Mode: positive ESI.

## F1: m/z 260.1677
strong (>30%): 175.062 260.165 [precursor]
medium (5-30%): 146.059 [C9H8NO+] 147.072 186.061 188.071 [C11H10NO2+ (loss of C5H12)]
weak (<5%): 84.085 93.068 132.082 [C9H10N+] 158.063 160.077 [C10H10NO+] 162.058 164.061 172.076 [C11H10NO+ (loss of C5H12O)] 176.067 187.054 189.064 190.082 191.086 214.140 244.171 245.168 258.156
Result: Likely formula C16H21NO2 ([M+H]+, ion C16H22NO2+). Estimated probability 0.74. It comes off at 391 s.
Candidates for C16H21NO2 [M+H]+, with the chance of each: 2-heptyl-3-hydroxy-4(1H)-Quinolone, CCCCCCCc1nc2ccccc2c(O)c1O (0.24); something else (0.76)

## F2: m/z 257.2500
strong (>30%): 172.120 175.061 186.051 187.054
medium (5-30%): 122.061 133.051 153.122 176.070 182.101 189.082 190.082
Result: Best ion formula, uncertain: C16H33O2+. This scan alone may not settle the call. Much of the strong signal is not assigned to this ion. It comes off at 391 s.

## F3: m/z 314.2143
strong (>30%): 146.056 147.080 [C10H11O+] 175.062 176.070 [C10H10NO2+] 186.050 188.068 [C11H10NO2+] 189.073 190.082 198.092 [C13H12NO+] 216.103 [C13H14NO2+ (loss of C7H14)] 312.204
medium (5-30%): 213.078
Result: Likely formula C20H27NO2 ([M+H]+, ion C20H28NO2+). This scan alone may not settle the call. Estimated probability 0.77. It comes off at 394 s.
Candidates for C20H27NO2 [M+H]+, with the chance of each: 1-hydroxy-2-[(Z)-undec-4-enyl]quinolin-4-one, CCCCCCC=CCCCc1cc(=O)c2ccccc2n1O (0.22); 1-methoxy-3-methyl-2-[(E)-non-2-enyl]quinolin-4-one, CCCCCCC=CCc1c(C)c(=O)c2ccccc2n1OC (0.10); something else (0.68)

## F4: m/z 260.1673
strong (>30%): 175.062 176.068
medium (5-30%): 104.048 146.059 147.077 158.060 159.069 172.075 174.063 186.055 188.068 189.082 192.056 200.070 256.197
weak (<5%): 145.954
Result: Probably not a sample metabolite as such: calcium adduct ion, CaC15H26N+. Estimated probability 0.68. It comes off at 395 s.

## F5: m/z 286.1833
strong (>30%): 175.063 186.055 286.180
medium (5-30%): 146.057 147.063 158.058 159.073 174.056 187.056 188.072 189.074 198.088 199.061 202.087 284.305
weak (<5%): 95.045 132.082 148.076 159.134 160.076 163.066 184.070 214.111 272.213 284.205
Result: Probably not a sample metabolite as such: calcium adduct ion, CaC15H29NNa+. Estimated probability 0.79. It comes off at 397 s.

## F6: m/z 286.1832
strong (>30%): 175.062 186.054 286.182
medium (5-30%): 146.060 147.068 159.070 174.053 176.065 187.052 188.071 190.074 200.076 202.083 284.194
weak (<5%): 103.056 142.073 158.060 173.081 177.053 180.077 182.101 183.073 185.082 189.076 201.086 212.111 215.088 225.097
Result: Probably not a sample metabolite as such: calcium adduct ion, CaC17H28N+. Estimated probability 0.73. It comes off at 399 s.

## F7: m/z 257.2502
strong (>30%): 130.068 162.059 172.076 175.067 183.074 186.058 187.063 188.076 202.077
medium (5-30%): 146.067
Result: Best ion formula, uncertain: C16H33O2+. This scan alone may not settle the call. Much of the strong signal is not assigned to this ion. It comes off at 400 s.

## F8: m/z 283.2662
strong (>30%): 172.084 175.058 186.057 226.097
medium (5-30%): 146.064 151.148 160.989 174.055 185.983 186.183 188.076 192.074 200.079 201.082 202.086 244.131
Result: Best ion formula, uncertain: C18H35O2+. This scan alone may not settle the call. Much of the strong signal is not assigned to this ion. It comes off at 400 s.

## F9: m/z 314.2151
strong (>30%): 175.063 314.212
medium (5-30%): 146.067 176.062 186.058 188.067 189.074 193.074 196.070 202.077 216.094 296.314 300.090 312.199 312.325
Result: Best ion formula, uncertain: C20H28NO2+. This scan alone may not settle the call. It comes off at 402 s.

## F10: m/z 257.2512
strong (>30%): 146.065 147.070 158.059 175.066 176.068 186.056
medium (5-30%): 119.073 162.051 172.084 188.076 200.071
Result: Best ion formula, uncertain: C16H33O2+. This scan alone may not settle the call. Much of the strong signal is not assigned to this ion. It comes off at 402 s.

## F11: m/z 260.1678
strong (>30%): 175.062 186.058
medium (5-30%): 77.044 120.083 127.083 130.068 146.060 [C9H8NO+] 147.067 159.067 161.038 176.064 183.074 185.089 188.072 [C11H10NO2+ (loss of C5H12)] 189.079 190.082 202.095 228.138 [C15H18NO+ (loss of CH4O)] 258.151
weak (<5%): 140.052 162.061 172.072 175.839 187.089
Result: [M+H]+ of C16H21NO2; best candidate, uncertain: 2-heptyl-3-hydroxy-4(1H)-Quinolone, CCCCCCCc1nc2ccccc2c(O)c1O. Estimated probability 0.51. It comes off at 404 s.
Candidates for C16H21NO2 [M+H]+, with the chance of each: 2-heptyl-3-hydroxy-4(1H)-Quinolone, CCCCCCCc1nc2ccccc2c(O)c1O (0.51); something else (0.49)

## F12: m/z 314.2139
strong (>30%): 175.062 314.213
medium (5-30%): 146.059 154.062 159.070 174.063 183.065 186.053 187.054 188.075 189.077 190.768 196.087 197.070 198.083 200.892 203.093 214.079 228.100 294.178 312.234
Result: Best ion formula, uncertain: C20H28NO2+. This scan alone may not settle the call. It comes off at 404 s.

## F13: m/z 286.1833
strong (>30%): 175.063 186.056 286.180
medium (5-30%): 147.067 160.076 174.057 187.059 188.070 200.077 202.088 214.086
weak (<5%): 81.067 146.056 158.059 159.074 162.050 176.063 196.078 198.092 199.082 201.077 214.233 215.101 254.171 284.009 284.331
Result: Probably not a sample metabolite as such: calcium adduct ion, CaC15H29NNa+. Estimated probability 0.79. It comes off at 406 s.

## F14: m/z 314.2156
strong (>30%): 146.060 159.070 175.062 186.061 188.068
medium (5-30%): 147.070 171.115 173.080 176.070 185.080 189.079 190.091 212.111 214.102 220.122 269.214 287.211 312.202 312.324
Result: Best ion formula, uncertain: C20H28NO2+. This scan alone may not settle the call. It comes off at 406 s.

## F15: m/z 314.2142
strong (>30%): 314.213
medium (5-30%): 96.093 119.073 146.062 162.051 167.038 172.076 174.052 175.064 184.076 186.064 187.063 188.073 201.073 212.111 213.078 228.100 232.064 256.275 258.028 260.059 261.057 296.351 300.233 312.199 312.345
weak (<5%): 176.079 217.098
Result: Best ion formula, uncertain: C20H28NO2+. This scan alone may not settle the call. It comes off at 412 s.

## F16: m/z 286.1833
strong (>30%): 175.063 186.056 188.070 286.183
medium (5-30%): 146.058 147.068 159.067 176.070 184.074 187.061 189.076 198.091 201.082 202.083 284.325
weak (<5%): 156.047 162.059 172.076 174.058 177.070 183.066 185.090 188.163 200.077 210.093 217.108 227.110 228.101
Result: Probably not a sample metabolite as such: calcium adduct ion, CaC15H29NNa+. Estimated probability 0.79. It comes off at 418 s.

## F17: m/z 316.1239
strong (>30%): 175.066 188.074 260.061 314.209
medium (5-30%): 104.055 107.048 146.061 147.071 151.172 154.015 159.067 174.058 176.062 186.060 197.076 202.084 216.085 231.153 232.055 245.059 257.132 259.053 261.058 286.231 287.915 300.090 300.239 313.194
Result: Composition C17H19ClN3O+; not identified further. This scan alone may not settle the call. Much of the strong signal is not assigned to this ion. It comes off at 418 s.

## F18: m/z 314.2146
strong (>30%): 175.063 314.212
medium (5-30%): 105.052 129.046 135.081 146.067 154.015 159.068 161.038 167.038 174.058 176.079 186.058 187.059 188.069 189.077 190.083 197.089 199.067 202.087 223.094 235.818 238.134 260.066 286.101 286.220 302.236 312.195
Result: Best ion formula, uncertain: C20H28NO2+. It comes off at 418 s.

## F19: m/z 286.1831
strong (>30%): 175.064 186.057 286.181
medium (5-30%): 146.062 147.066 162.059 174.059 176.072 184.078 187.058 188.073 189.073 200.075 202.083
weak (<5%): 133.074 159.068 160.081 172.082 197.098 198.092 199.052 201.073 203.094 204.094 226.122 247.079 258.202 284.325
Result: Probably not a sample metabolite as such: calcium adduct ion, CaC15H29NNa+. Estimated probability 0.79. It comes off at 420 s.

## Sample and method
Organism or sample type: Pseudomonas aeruginosa
Instrument: microTOF LC
Study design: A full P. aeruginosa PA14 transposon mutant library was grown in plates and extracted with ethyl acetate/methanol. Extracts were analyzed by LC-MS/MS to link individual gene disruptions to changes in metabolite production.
Extract: ethyl acetate/methanol
Strain: PA14
Genotype: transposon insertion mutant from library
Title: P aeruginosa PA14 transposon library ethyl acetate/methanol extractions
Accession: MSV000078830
